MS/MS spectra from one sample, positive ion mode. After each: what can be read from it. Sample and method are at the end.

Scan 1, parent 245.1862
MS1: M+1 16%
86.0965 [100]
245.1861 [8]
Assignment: Tentatively H-Leu-Ile-OH, CCC(C)C(NC(=O)C(N)CC(C)C)C(=O)O or a related isomer (C12H24N2O3, [M+H]+). Likely class: Carboxylic acids and derivatives. Estimated probability 0.52. RT = 6.0 min Collision energy 30.
Chance of each structure for C12H24N2O3 [M+H]+: Isoleucylisoleucine, CCC(C)C(N)C(=O)NC(C(=O)O)C(C)CC 0.06 | Leucylleucine, CC(C)CC(N)C(=O)NC(CC(C)C)C(=O)O 0.05 | H-Leu-Ile-OH, CCC(C)C(NC(=O)C(N)CC(C)C)C(=O)O 0.05 | H-Ile-Leu-OH, CCC(C)C(N)C(=O)NC(CC(C)C)C(=O)O 0.04 | something else 0.80

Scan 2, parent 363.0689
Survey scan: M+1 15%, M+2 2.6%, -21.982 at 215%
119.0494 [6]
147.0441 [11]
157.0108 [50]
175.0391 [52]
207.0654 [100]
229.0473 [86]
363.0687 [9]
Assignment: [M+Na]+ of C15H16O9, probably Sinapoyl malate, COc1cc(C=CC(=O)OC(CC(=O)O)C(=O)O)cc(OC)c1O. Likely class: Cinnamic acids and derivatives. Estimated probability 0.83. RT = 5.9 min Collision energy 30.
Chance of each structure for C15H16O9 [M+Na]+: Sinapoyl malate, COc1cc(C=CC(=O)OC(CC(=O)O)C(=O)O)cc(OC)c1O 0.83 | something else 0.17

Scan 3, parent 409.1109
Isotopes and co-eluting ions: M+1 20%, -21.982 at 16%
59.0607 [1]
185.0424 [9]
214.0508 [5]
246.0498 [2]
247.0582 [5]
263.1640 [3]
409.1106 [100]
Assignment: Precursor loses C6H10O5 to 247.0582. Tentatively Sinapic acid O-glucoside, COc1cc(C=CC(=O)O)cc(OC)c1OC1OC(CO)C(O)C(O)C1O or a related isomer (C17H22O10, [M+Na]+). Likely class: Organooxygen compounds. Estimated probability 0.52. RT = 5.9 min Collision energy 30.
Chance of each structure for C17H22O10 [M+Na]+: Sinapic acid O-glucoside, COc1cc(C=CC(=O)O)cc(OC)c1OC1OC(CO)C(O)C(O)C1O 0.29 | something else 0.71

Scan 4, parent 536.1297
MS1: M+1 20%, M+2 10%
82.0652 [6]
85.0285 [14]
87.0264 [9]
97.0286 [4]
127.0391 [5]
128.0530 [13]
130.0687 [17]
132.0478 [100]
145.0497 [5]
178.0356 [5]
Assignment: Best ion formula, uncertain: C18H34NO11S3+. Likely class: Organooxygen compounds. Estimated probability 0.73. RT = 5.7 min Collision energy 30.

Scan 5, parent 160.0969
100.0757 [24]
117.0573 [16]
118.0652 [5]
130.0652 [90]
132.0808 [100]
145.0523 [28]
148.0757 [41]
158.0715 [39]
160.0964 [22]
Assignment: Ion formula C7H14NO3+; adduct and structure open. This scan alone may not settle the call. The spectrum may be mixed. RT = 6.0 min Collision energy 30.

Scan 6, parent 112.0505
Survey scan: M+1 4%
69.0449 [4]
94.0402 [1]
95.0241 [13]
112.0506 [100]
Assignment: Precursor loses NH3 to 95.0241, H2O to 94.0402, HNCO to 69.0449. [M+H]+ of C4H5N3O, probably Cytosine, N=c1ccnc(O)[nH]1. Likely class: Diazines. Estimated probability 0.90. RT = 5.7 min Collision energy 30.
Chance of each structure for C4H5N3O [M+H]+: Cytosine, N=c1ccnc(O)[nH]1 0.90 | something else 0.10

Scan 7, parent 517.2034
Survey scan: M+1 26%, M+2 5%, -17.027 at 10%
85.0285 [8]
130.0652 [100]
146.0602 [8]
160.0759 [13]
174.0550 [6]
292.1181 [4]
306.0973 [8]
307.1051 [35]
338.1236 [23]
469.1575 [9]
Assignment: Tentatively O=C(O)Cc1cn(C2OC(CO)C(O)C(O)C2OC2OC(CO)C(O)C(O)C2O)c2ccccc12 or a related isomer (C22H29NO12, [M+NH4]+). Estimated probability 0.68. RT = 5.9 min Collision energy 30.

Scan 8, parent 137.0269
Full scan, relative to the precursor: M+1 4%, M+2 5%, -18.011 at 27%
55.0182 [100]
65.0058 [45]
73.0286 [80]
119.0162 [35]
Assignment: Precursor loses H2O to 119.0162. [M+H]+ of C4H8O3S, probably 3-methylsulfinylpropanoic acid, C[S+]([O-])CCC(=O)O. Likely class: Sulfoxides. Estimated probability 0.72. RT = 5.8 min Collision energy 30.
Chance of each structure for C4H8O3S [M+H]+: 3-methylsulfinylpropanoic acid, C[S+]([O-])CCC(=O)O 0.72 | something else 0.28

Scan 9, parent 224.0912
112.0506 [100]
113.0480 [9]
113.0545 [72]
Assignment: Best ion formula, uncertain: C11H14NO4+. Another ion of the same compound would help confirm this. The spectrum may be mixed. RT = 5.7 min Collision energy 30.

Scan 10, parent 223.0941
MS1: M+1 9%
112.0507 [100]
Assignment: Ion formula C8H11N6O2+; adduct and structure open. This scan alone may not settle the call. Estimated probability 0.96. RT = 5.7 min Collision energy 30.

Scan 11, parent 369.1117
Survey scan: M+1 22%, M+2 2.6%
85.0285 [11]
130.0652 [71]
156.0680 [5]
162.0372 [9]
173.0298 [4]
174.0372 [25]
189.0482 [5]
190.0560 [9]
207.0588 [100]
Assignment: Precursor loses C6H10O5 to 207.0588. [M+H]+ of C16H20N2O6S, probably 3-Indolylmethyldesulfoglucosinolate, OCC1OC(SC(Cc2c[nH]c3ccccc23)=NO)C(O)C(O)C1O. Estimated probability 0.78. RT = 6.0 min Collision energy 30.
Chance of each structure for C16H20N2O6S [M+H]+: 3-Indolylmethyldesulfoglucosinolate, OCC1OC(SC(Cc2c[nH]c3ccccc23)=NO)C(O)C(O)C1O 0.78 | something else 0.22

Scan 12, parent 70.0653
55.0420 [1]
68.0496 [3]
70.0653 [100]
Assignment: Ion formula C4H8N+; adduct and structure open. RT = 5.7 min Collision energy 30.

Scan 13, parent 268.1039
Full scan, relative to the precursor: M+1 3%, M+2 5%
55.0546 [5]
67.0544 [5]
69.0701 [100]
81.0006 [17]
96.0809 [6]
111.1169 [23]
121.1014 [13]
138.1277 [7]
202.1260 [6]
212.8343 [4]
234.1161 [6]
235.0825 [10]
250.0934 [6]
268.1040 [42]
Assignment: Best ion formula, uncertain: C10H14N5O4+. The call may need more than this one scan. Estimated probability 0.64. RT = 5.7 min Collision energy 30.
Chance of each structure for C10H13N5O4 [M+H]+: Adenosine, Nc1ncnc2c1ncn2C1OC(CO)C(O)C1O 0.15 | something else 0.85

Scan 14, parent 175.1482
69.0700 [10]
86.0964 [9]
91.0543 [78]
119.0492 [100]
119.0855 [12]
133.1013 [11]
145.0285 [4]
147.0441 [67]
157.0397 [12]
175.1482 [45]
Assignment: Ion formula C13H19+; adduct and structure open. The spectrum may be mixed. RT = 6.0 min Collision energy 30.

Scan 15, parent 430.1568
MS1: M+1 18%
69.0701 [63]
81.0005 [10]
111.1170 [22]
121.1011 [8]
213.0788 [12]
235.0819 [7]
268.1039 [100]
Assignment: Precursor loses C6H10O5 to 268.1039. Fragments with one fitting formula: 121.1011 C9H13+, 111.1170 C8H15+, 69.0701 C5H9+. RT = 5.7 min Collision energy 30.

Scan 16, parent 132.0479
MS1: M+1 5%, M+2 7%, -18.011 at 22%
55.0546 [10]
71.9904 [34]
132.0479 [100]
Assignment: Ion C5H10NOS+, likely [M+H]+ of C5H9NOS; structure open. Likely class: Isothiocyanates. Estimated probability 0.85. RT = 5.7 min Collision energy 30.
Chance of each structure for C5H9NOS [M+H]+: 4-isothiocyanatobutan-1-ol, OCCCCN=C=S 0.15 | 4-isothiocyanatobutan-2-ol, CC(O)CCN=C=S (in silico) 0.04 | something else 0.81

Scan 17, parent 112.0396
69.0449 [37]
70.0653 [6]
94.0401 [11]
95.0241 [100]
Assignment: Best ion formula, uncertain: C5H6NO2+. The spectrum may be mixed. RT = 5.8 min Collision energy 30.

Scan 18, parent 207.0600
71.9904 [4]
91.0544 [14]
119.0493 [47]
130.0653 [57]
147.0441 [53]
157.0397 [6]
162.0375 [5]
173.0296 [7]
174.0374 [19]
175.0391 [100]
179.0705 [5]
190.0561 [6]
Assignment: Fragments with one fitting formula: 130.0653 C9H8N+, 91.0544 C7H7+. Often a marker: 130.0653 (indole methylene); isomers are possible. The spectrum may be mixed. RT = 6.0 min Collision energy 30.

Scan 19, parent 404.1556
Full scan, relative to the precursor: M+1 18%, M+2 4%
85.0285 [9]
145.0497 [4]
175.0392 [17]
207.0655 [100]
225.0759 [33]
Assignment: Tentatively Sinapic acid O-glucoside, COc1cc(C=CC(=O)O)cc(OC)c1OC1OC(CO)C(O)C(O)C1O or a related isomer (C17H22O10, [M+NH4]+). Likely class: Organooxygen compounds. Estimated probability 0.52. RT = 5.8 min Collision energy 30.
Chance of each structure for C17H22O10 [M+NH4]+: Sinapic acid O-glucoside, COc1cc(C=CC(=O)O)cc(OC)c1OC1OC(CO)C(O)C(O)C1O 0.26 | Sinapoylhexoside, COc1cc(C=CC(=O)OC2OC(CO)C(O)C(O)C2O)cc(OC)c1O 0.26 | something else 0.48

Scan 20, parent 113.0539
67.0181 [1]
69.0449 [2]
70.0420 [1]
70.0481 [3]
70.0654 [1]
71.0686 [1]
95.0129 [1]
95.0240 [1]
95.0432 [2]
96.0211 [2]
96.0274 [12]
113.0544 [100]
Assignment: Precursor loses NH3 to 96.0274. Ion formula C4H6N3O+; adduct and structure open. The selected precursor is its M+1 isotope peak. The spectrum may be mixed. RT = 5.6 min Collision energy 30.

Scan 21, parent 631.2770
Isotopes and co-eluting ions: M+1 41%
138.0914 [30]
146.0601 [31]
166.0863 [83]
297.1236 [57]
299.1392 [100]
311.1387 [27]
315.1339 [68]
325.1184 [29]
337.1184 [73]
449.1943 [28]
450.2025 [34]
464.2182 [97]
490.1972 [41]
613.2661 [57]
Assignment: Precursor loses H2O to 613.2661. Tentatively Brassica napus non-fluorescent chlorophyll catabolite 3, C=CC1=C(C)C(Cc2[nH]c(C3c4[nH]c(Cc5[nH]c(C=O)c(C)c5CCO)c(C)c4C(=O)C3C(=O)O)c(CCC(=O)O)c2C)NC1=O or a related isomer (C34H38N4O8, [M+H]+). Likely class: Tetrapyrroles and derivatives. Estimated probability 0.51. RT = 5.8 min Collision energy 30.
Chance of each structure for C34H38N4O8 [M+H]+: Brassica napus non-fluorescent chlorophyll catabolite 3, C=CC1=C(C)C(Cc2[nH]c(C3c4[nH]c(Cc5[nH]c(C=O)c(C)c5CCO)c(C)c4C(=O)C3C(=O)O)c(CCC(=O)O)c2C)NC1=O 0.42 | something else 0.58

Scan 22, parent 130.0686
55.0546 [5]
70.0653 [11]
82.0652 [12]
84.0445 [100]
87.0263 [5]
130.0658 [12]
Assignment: Ion formula C6H12NS+; adduct and structure open. Some main peaks are unassigned, so the spectrum may be mixed. The spectrum may be mixed. RT = 5.7 min Collision energy 30.

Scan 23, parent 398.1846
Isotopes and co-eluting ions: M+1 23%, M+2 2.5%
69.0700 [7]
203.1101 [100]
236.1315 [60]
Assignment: Precursor loses C6H10O5 to 236.1315. Ion C16H32NO8S+, likely [M+H]+ of C16H31NO8S; structure open. Estimated probability 0.83. RT = 5.9 min Collision energy 30.

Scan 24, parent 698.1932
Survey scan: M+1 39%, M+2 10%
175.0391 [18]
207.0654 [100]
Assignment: Ion C30H36NO18+, likely [M+NH4]+ of C30H32O18; structure open. Estimated probability 0.87. RT = 6.0 min Collision energy 30.

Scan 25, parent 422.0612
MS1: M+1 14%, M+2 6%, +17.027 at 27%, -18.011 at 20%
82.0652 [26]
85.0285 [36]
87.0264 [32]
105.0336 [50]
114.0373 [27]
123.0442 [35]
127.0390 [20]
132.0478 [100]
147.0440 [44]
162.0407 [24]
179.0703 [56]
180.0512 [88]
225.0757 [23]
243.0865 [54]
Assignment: [M+H]+ of C12H23NO9S3; best candidate, uncertain: 4-Methylthiobutyl glucosinolate, CSCCCCC(=NOS(=O)(=O)O)SC1OC(CO)C(O)C(O)C1O. Likely class: Organooxygen compounds. Estimated probability 0.61. RT = 5.7 min Collision energy 30.
Chance of each structure for C12H23NO9S3 [M+H]+: 4-Methylthiobutyl glucosinolate, CSCCCCC(=NOS(=O)(=O)O)SC1OC(CO)C(O)C(O)C1O 0.61 | something else 0.39

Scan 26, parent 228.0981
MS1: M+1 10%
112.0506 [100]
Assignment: [M+H]+ of C9H13N3O4, probably Deoxycytidine, N=c1ccn(C2CC(O)C(CO)O2)c(O)n1. Estimated probability 0.78. RT = 5.8 min Collision energy 30.
Chance of each structure for C9H13N3O4 [M+H]+: Deoxycytidine, N=c1ccn(C2CC(O)C(CO)O2)c(O)n1 0.78 | something else 0.22

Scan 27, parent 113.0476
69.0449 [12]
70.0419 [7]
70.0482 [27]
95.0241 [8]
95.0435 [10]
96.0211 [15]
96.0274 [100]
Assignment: Fragments with one fitting formula: 69.0449 C3H5N2+. The spectrum may be mixed. RT = 5.7 min Collision energy 30.

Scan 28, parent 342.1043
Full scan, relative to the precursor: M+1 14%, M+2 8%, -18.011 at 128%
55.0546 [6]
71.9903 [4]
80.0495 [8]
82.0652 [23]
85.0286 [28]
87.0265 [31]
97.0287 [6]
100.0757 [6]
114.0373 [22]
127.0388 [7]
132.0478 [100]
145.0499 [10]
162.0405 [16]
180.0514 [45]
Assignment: Precursor loses C6H10O5 to 180.0514, C6H12O6 to 162.0405. [M+H]+ of C12H23NO6S2; best candidate, uncertain: 4-(methylthio)butyldesulfoglucosinolate, CSCCCCC(=NO)SC1OC(CO)C(O)C(O)C1O. Likely class: Organooxygen compounds. Estimated probability 0.67. RT = 5.8 min Collision energy 30.
Chance of each structure for C12H23NO6S2 [M+H]+: 4-(methylthio)butyldesulfoglucosinolate, CSCCCCC(=NO)SC1OC(CO)C(O)C(O)C1O 0.67 | something else 0.33

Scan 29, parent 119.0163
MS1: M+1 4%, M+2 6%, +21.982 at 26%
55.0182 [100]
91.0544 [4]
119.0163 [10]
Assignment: Best ion formula, uncertain: C4H7O2S+. Estimated probability 0.59. RT = 5.8 min Collision energy 30.
Chance of each structure for C4H6O2S [M+H]+: methylsulfanyl prop-2-enoate, C=CC(=O)OSC 0.27 | sulfanylmethyl prop-2-enoate, C=CC(=O)OCS 0.11 | something else 0.62

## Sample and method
Sample origin: Arabidopsis thaliana
Acquired on: Thermo Q Exactive HF hybrid Orbitrap
Method: HILIC amide, positive mode
Material: plant tissue
Project: Arabidopsis Nit1 knockout metabolomics
Accession: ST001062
